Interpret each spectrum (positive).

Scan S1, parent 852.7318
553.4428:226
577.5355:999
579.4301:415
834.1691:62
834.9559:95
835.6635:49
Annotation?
Composition C51H98NO8+; not identified further. A better scan would help confirm this. RT 25.8 min.

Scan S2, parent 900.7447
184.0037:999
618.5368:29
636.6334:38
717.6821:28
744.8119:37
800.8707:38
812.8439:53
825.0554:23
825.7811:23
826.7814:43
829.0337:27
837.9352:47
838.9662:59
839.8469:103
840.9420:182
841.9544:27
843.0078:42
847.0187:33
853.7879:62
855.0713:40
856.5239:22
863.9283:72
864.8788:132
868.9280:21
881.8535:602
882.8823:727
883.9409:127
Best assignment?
Ion formula probably C52H103NO8P+. A better scan would help confirm this. Some main peaks are unassigned, so the spectrum may be mixed. RT 25.9 min.

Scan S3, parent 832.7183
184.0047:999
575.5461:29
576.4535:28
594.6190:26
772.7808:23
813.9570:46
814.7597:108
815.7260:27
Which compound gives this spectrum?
Ion formula probably C48H99NO7P+. A better scan would help confirm this. RT 25.9 min.

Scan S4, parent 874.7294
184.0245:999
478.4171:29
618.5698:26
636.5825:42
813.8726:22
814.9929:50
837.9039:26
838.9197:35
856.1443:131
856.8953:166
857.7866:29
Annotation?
Ion C50H101NO8P+, likely [M+H]+ of C50H100NO8P; structure open. Class: Glycerophospholipids. A better scan would help confirm this. Confidence 0.93. RT 25.9 min.
Peak assignments: 184.0245 = C7H6NO5+

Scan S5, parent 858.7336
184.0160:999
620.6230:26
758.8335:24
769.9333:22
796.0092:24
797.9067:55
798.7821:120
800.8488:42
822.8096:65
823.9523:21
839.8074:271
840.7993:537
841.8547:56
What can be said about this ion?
Probably PC O-42:1, C50H100NO7P, as [M+H]+. A better scan would help confirm this. Confidence 0.77. RT 25.7 min.
Peak assignments: 184.0160 = C7H7NO3P+

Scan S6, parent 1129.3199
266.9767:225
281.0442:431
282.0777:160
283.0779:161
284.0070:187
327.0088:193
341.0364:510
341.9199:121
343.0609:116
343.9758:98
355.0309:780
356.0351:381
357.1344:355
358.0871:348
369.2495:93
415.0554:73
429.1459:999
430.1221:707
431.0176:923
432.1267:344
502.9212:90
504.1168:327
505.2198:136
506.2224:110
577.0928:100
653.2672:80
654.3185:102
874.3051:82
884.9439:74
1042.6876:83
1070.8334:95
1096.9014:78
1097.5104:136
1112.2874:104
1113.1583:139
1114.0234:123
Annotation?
Likely siloxane background ion. A better scan would help confirm this. Confidence 0.93. RT 25.6 min.

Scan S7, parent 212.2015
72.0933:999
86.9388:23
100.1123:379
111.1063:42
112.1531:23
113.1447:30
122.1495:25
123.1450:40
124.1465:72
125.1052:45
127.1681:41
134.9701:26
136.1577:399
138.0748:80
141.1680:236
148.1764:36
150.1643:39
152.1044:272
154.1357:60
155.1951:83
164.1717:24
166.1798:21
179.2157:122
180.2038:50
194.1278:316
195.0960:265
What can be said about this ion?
Ion C13H26NO+, likely [M+H]+ of C13H25NO; structure open. Some main peaks are unassigned, so the spectrum may be mixed. RT 25.8 min.

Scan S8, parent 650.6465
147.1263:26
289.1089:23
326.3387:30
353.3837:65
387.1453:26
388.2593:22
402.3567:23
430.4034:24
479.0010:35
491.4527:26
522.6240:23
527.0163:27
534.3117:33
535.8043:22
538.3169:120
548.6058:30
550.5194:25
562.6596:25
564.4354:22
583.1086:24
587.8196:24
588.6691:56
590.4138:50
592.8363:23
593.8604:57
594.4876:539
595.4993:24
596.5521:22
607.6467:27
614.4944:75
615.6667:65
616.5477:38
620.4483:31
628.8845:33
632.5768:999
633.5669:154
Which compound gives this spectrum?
Ion formula probably C42H84NO3+. A better scan would help confirm this. Some main peaks are unassigned, so the spectrum may be mixed. RT 25.6 min.

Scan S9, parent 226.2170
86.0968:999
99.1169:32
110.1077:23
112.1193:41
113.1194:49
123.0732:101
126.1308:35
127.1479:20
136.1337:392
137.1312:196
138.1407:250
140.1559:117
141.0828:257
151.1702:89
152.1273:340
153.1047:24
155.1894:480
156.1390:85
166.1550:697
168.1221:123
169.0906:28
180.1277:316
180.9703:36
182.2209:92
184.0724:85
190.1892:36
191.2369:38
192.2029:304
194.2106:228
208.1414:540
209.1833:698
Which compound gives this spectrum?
Ion formula probably C14H28NO+. Some main peaks are unassigned, so the spectrum may be mixed. RT 25.6 min.

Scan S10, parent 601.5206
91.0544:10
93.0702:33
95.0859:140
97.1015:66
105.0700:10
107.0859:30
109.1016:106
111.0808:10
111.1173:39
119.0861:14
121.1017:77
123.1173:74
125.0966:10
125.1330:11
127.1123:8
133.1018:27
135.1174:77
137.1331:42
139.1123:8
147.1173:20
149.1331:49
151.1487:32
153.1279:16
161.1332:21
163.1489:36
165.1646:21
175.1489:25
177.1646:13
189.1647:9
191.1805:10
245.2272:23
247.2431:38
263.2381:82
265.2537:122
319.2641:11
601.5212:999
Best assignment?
Ion C39H69O4+, likely [M+H-H2O]+ of C39H70O5; structure open. Confidence 0.84. RT 25.6 min.
Peak assignments: 601.5212 = C39H69O4+ (precursor); 319.2641 = C21H35O2+; 265.2537 = C18H33O+; 263.2381 = C18H31O+; 247.2431 = C18H31+; 245.2272 = C18H29+; 191.1805 = C14H23+; 189.1647 = C14H21+; 177.1646 = C13H21+; 175.1489 = C13H19+; 165.1646 = C12H21+; 163.1489 = C12H19+; 161.1332 = C12H17+; 153.1279 = C10H17O+; 151.1487 = C11H19+; 149.1331 = C11H17+; 147.1173 = C11H15+; 139.1123 = C9H15O+; 137.1331 = C10H17+; 135.1174 = C10H15+; 133.1018 = C10H13+; 127.1123 = C8H15O+; 125.1330 = C9H17+; 125.0966 = C8H13O+; 123.1173 = C9H15+; 121.1017 = C9H13+; 119.0861 = C9H11+; 111.1173 = C8H15+; 111.0808 = C7H11O+; 109.1016 = C8H13+; 107.0859 = C8H11+; 105.0700 = C8H9+; 97.1015 = C7H13+; 95.0859 = C7H11+; 93.0702 = C7H9+; 91.0544 = C7H7+

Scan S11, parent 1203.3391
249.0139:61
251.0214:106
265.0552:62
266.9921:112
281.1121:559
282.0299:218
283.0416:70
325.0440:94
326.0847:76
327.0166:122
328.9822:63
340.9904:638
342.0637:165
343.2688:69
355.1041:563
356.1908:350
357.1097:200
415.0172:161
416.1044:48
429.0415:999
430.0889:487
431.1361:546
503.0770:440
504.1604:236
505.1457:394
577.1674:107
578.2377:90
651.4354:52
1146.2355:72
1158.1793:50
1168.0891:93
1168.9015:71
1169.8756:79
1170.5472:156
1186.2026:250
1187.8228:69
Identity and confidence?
Likely siloxane background ion. A better scan would help confirm this. Confidence 0.93. RT 25.9 min.

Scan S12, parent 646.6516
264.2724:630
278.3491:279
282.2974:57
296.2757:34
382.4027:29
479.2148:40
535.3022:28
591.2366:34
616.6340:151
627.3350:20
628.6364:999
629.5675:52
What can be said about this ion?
Ion formula probably C43H84NO2+. RT 25.7 min.

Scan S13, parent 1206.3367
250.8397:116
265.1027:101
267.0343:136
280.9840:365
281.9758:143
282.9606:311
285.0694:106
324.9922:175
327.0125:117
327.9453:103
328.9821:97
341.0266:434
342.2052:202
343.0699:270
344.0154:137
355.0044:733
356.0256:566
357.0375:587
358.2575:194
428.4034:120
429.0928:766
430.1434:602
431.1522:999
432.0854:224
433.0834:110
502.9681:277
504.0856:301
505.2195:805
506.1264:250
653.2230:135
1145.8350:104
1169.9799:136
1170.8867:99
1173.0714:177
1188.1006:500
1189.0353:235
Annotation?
Likely siloxane background ion. A better scan would help confirm this. Confidence 0.93. RT 25.9 min.

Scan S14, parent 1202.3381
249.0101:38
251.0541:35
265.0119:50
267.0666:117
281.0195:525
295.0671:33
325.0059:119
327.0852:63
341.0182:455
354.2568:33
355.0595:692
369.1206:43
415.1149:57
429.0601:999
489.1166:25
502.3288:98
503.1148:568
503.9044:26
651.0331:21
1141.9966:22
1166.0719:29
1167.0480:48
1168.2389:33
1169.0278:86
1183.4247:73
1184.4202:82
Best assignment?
Likely siloxane background ion. A better scan would help confirm this. Confidence 0.93. RT 25.9 min.

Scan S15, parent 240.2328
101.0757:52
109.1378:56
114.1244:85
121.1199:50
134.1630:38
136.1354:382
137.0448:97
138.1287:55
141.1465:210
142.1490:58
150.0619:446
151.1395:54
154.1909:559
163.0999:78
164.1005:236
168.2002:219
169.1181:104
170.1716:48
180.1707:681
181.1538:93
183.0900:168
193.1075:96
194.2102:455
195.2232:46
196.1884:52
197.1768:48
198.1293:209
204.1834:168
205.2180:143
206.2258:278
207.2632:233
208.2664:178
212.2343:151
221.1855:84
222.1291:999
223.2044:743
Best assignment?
Ion formula probably C15H30NO+. Some main peaks are unassigned, so the spectrum may be mixed. RT 25.7 min.

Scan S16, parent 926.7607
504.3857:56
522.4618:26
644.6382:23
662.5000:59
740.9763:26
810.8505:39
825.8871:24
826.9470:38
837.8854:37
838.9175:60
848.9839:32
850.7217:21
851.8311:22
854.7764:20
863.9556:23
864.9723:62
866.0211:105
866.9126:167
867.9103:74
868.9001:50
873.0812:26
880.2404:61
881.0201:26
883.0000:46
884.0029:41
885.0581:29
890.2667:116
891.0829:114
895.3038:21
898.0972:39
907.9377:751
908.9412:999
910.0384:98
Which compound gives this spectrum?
Ion formula probably C54H105NO8P+. Another ion of the same compound would help confirm this. Some main peaks are unassigned, so the spectrum may be mixed. RT 25.9 min.

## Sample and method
Organism: Homo sapiens
MS platform: LTQ Orbitrap Velos
This injection: material: cells; time: 24 h; treatment: SARS-CoV-2 infection (USA-WA1/2020); strain: HEK293T-ACE2
Data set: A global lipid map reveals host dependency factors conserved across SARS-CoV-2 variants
